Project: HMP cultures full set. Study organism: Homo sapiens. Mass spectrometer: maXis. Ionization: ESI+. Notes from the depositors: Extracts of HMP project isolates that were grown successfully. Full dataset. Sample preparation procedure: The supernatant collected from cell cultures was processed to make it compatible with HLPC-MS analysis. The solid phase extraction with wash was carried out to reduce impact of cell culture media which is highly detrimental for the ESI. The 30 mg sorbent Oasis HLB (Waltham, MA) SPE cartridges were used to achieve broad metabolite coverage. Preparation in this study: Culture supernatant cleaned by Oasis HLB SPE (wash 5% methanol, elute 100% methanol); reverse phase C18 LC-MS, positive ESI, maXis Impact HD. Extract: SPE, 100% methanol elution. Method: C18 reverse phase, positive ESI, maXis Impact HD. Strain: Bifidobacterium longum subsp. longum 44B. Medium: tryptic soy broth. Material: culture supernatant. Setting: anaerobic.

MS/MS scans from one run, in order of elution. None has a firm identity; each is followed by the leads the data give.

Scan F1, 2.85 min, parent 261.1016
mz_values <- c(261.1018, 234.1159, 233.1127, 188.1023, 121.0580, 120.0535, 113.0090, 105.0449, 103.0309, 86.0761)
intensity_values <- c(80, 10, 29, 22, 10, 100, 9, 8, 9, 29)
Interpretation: Formula candidates: C9H17N4O3S+, score 0.14. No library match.

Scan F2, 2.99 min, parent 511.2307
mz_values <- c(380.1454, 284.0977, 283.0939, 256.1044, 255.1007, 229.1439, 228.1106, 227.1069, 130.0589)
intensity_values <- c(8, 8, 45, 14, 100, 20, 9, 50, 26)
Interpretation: [2M+Na]+ of C14H16N2O2; a weak lead is cyclo(L-Phe-D-Pro), O=C1NC(Cc2ccccc2)C(=O)N2CCCC12 or something close to it. This ion alone may not settle the call. (p = 0.56).
Annotated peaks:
  227.1069 C15H15O2+
  255.1007 C16H15O3+

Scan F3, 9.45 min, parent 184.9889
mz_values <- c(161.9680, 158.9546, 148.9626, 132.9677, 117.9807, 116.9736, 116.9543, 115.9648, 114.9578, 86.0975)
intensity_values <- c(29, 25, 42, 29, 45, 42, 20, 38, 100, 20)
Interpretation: No confident formula. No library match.
